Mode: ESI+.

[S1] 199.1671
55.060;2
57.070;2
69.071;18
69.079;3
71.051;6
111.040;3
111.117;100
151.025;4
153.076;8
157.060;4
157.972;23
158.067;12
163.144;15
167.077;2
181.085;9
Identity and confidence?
Composition C12H23O2+; not identified further. A better scan would help confirm this. Confidence 0.91. Retention time: 21.9 min.
Peaks:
m/z 69.071 C5H9+
m/z 71.051 C4H7O+
m/z 111.117 C8H15+ (loss of C4H8O2)

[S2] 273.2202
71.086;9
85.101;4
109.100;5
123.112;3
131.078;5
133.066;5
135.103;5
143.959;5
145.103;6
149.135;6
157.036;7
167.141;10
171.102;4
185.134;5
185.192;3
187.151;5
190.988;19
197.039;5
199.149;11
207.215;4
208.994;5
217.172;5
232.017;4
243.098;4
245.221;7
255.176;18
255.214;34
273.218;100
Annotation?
Ion formula probably C19H29O+. Retention time: 21.9 min.

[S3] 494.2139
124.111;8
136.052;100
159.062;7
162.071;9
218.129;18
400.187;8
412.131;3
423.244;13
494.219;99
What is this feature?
Formula candidates: C23H37NNaO7S+ (score 0.11, explains 100%). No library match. Retention time: 22.0 min.

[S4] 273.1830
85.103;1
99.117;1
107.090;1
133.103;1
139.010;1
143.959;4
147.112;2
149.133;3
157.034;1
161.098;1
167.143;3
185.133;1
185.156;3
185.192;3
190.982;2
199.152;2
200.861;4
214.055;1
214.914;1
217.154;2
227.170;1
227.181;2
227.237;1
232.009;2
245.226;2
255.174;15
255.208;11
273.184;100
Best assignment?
Composition C16H26NaO2+; not identified further. Another ion of the same compound would help confirm this. Retention time: 22.0 min.

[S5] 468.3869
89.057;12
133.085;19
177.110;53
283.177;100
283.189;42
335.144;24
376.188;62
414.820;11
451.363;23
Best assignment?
Ion C24H54NO7+, likely [M+NH4]+ of C24H50O7; structure open. Much of the strong signal is not assigned to this ion. Retention time: 22.1 min.

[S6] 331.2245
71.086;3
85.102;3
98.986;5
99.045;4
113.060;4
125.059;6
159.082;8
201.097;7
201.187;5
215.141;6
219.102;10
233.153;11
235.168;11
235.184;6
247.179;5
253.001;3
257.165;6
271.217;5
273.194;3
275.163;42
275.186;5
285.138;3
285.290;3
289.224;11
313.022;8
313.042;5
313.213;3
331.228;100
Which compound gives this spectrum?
Ion formula probably C21H31O3+. Confidence 0.83. Retention time: 22.2 min.
Ranked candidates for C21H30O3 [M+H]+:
2,4,6-tris(3-methylbut-2-enyl)benzene-1,3,5-triol, CC(C)=CCc1c(O)c(CC=C(C)C)c(O)c(CC=C(C)C)c1O 0.14
not listed 0.86
Peaks:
m/z 71.086 C5H11+
m/z 85.102 C6H13+
m/z 99.045 C5H7O2+
m/z 113.060 C6H9O2+
m/z 125.059 C7H9O2+
m/z 159.082 C11H11O+
m/z 201.187 C12H25O2+
m/z 219.102 C13H15O3+
m/z 233.153 C15H21O2+ (loss of C6H10O)
m/z 235.168 C15H23O2+ (loss of C6H8O)
m/z 275.163 C17H23O3+ (loss of C4H8)
m/z 331.228 C21H31O3+ precursor

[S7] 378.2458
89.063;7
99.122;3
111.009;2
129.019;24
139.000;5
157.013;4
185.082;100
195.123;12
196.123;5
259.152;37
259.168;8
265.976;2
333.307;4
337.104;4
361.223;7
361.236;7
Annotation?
[M+NH4]+ of C18H32O7, probably Tributyl citrate, CCCCOC(=O)CC(O)(CC(=O)OCCCC)C(=O)OCCCC. Confidence 0.74. Retention time: 22.2 min.
Ranked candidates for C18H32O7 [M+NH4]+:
Tributyl citrate, CCCCOC(=O)CC(O)(CC(=O)OCCCC)C(=O)OCCCC 0.74
tris(2-methylpropyl) 2-hydroxypropane-1,2,3-tricarboxylate, CC(C)COC(=O)CC(O)(CC(=O)OCC(C)C)C(=O)OCC(C)C 0.04
not listed 0.22
Peaks:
m/z 129.019 C5H5O4+
m/z 185.082 C9H13O4+
m/z 195.123 C8H19O5+
m/z 259.168 C17H23O2+
m/z 361.223 C18H33O7+ (loss of NH3)

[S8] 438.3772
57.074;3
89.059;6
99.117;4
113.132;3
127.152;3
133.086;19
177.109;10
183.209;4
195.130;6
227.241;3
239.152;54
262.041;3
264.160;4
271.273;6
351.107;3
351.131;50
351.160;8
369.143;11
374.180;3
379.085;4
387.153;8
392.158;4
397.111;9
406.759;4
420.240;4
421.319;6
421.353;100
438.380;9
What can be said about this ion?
Ion C23H52NO6+, likely [M+NH4]+ of C23H48O6; structure open. Likely class: Organooxygen compounds. A better scan would help confirm this. Confidence 0.86. Retention time: 22.2 min.
Ranked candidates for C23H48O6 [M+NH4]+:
2-[2-[2-[2-(2-tridecoxyethoxy)ethoxy]ethoxy]ethoxy]ethanol, CCCCCCCCCCCCCOCCOCCOCCOCCOCCO 0.30
not listed 0.70
Peaks:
m/z 421.353 C23H49O6+ (loss of NH3)
m/z 438.380 C23H52NO6+ precursor

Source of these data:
MS platform: TripleTOF 5600
Sample: material: culture medium; treatment: 1 M NaCl (optimal); run type: medium control; method: TripleTOF 5600+ positive, Phenyl-Hexyl nanoLC
Project: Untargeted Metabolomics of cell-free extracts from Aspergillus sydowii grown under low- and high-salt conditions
Tags: untargeted metabolomics, exometabolome, aspergillus
Repository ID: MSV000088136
